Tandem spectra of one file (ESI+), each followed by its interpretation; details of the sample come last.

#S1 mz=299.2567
57.0702 283 C4H9+
69.0699 505 C5H9+
71.0856 174 C5H11+
81.0699 320 C6H9+
83.0854 534 C6H11+
95.0855 447 C7H11+
97.1011 564 C7H13+
109.1012 258 C8H13+
111.1168 245 C8H15+
121.1012 231 C9H13+
123.1169 152 C9H15+
133.1009 185 C10H13+
135.1164 195 C10H15+
147.1170 152 C11H15+
149.1325 232 C11H17+
175.1477 156
189.0170 171
203.0698 151
230.2476 481
240.2319 191
245.2259 186 C18H29+
258.2427 999
The ion is C18H35O3+. (p = 0.99). RT 7.2 min.

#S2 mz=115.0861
56.0498 29 C3H6N+
58.0654 215 C3H8N+
87.0916 142 C4H11N2+
115.0865 999 C5H11N2O+ (precursor)
C5H11N2O+; most likely C5H10N2O as [M+H]+. No structure assigned. (p = 0.90). RT 7.2 min.
Structure candidates for C5H10N2O [M+H]+, most likely first: 1,3-Dimethyl-2-imidazolidinone, CN1CCN(C)C1=O, p=34%; 1-methylpiperazin-2-one, CN1CCNCC1=O, p=7%; none of these, p=59%

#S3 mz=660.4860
57.0702 142 C4H9+
71.0855 161 C5H11+
73.0648 58 C4H9O+
83.0854 19
85.1011 186 C6H13+
87.0440 94 C4H7O2+
89.0596 999 C4H9O2+
99.1166 24
117.0911 38
130.0862 15
131.0699 27
133.0858 514 C6H13O3+
141.1636 21
175.0966 13
177.1119 70 C8H17O4+
447.3461 21
[M+NH4]+ of C32H66O12; a weak lead is CCCCCCCCCCOCCOCCOCCOCCOCCOCCOCCOCCOCCOCCOCCO or something close to it. Class: Organooxygen compounds. (p = 0.61). RT 7.2 min.
Structure candidates for C32H66O12 [M+NH4]+, most likely first: CCCCCCCCCCOCCOCCOCCOCCOCCOCCOCCOCCOCCOCCOCCO, p=61%; none of these, p=39%

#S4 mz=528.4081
57.0702 112 C4H9+
71.0855 146 C5H11+
73.0647 23
83.0855 13
85.1011 145 C6H13+
87.0439 35
89.0596 999 C4H9O2+
99.1167 19
107.0701 12
117.0910 22
130.0861 14
131.0698 17
133.0858 577 C6H13O3+
141.1637 14
177.1118 101 C8H17O4+
447.3467 21
[M+NH4]+ of C26H54O9; probably CCCCCCCCCCOCCOCCOCCOCCOCCOCCOCCOCCO or a near isomer. Class: Organooxygen compounds. (p = 0.71). RT 7.2 min.
Structure candidates for C26H54O9 [M+NH4]+, most likely first: CCCCCCCCCCOCCOCCOCCOCCOCCOCCOCCOCCO, p=71%; none of these, p=29%

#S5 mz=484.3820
57.0702 109 C4H9+
71.0855 135 C5H11+
73.0648 21
85.1011 160 C6H13+
87.0441 34
89.0596 999 C4H9O2+
99.1168 21
107.0703 11
130.0861 11
131.0704 11
133.0858 641 C6H13O3+
141.1637 12
177.1120 112 C8H17O4+
239.1492 15
283.1758 20
327.2008 22
447.3463 25
[M+NH4]+ of C24H50O8; a weak lead is CCCCCCCCCCOCCOCCOCCOCCOCCOCCOCCO or something close to it. Class: Organooxygen compounds. (p = 0.67). RT 7.2 min.
Structure candidates for C24H50O8 [M+NH4]+, most likely first: CCCCCCCCCCOCCOCCOCCOCCOCCOCCOCCO, p=67%; none of these, p=33%

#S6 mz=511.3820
57.0701 129 C4H9+
71.0856 134 C5H11+
73.0648 22
76.9368 14
83.0855 14
85.1011 160 C6H13+
87.0441 32
89.0597 999 C4H9O2+
130.0866 18
133.0859 468 C6H13O3+
177.1117 62 C8H17O4+
184.0737 24
184.9472 16
371.1671 15
447.3502 24
[M+H]+ of C26H54O9; a weak lead is CCCCCCCCCCOCCOCCOCCOCCOCCOCCOCCOCCO or something close to it. Class: Organooxygen compounds. (p = 0.62). RT 7.3 min.
Structure candidates for C26H54O9 [M+H]+, most likely first: CCCCCCCCCCOCCOCCOCCOCCOCCOCCOCCOCCO, p=62%; none of these, p=38%

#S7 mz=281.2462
55.0545 274 C4H7+
57.0701 243 C4H9+
67.0543 244 C5H7+
69.0699 769 C5H9+
81.0698 561 C6H9+
83.0854 799 C6H11+
95.0854 613 C7H11+
97.1011 848 C7H13+
107.0854 237 C8H11+
109.1011 414 C8H13+
111.1167 362 C8H15+
121.1010 358 C9H13+
123.1167 217 C9H15+
133.1011 293 C10H13+
135.1166 323 C10H15+
147.1166 256 C11H15+
149.1323 302 C11H17+
161.1323 224
163.1479 201 C12H19+
199.0387 386
217.0492 999
245.2259 292 C18H29+
The ion is C18H33O2+. (p = 1.00). RT 7.2 min.

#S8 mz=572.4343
57.0702 115 C4H9+
71.0856 152 C5H11+
73.0648 32
83.0854 19
85.1012 167 C6H13+
87.0440 62 C4H7O2+
89.0596 999 C4H9O2+
99.1166 15
107.0700 18
117.0909 31
130.0862 16
131.0701 21
133.0858 516 C6H13O3+
141.1635 18
177.1121 86 C8H17O4+
447.3479 20
[M+NH4]+ of C28H58O10; a weak lead is CCCCCCCCCCOCCOCCOCCOCCOCCOCCOCCOCCOCCO or something close to it. Class: Organooxygen compounds. (p = 0.54). RT 7.2 min.
Structure candidates for C28H58O10 [M+NH4]+, most likely first: CCCCCCCCCCOCCOCCOCCOCCOCCOCCOCCOCCOCCO, p=54%; CC(C)CCCCCCCOCCOCCOCCOCCOCCOCCOCCOCCOCCO, p=4%; none of these, p=42%

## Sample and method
Source: Ovis aries
Instrument: Q Exactive
Study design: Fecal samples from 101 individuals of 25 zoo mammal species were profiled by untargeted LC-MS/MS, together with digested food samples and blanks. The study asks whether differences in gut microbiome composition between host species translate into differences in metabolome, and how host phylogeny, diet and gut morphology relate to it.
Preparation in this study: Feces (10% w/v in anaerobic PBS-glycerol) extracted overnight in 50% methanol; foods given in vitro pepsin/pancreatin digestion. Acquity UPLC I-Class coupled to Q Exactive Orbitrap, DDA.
Run details: material: feces; method: LC-MS/MS, Q Exactive, DDA; extract: 50% methanol
Data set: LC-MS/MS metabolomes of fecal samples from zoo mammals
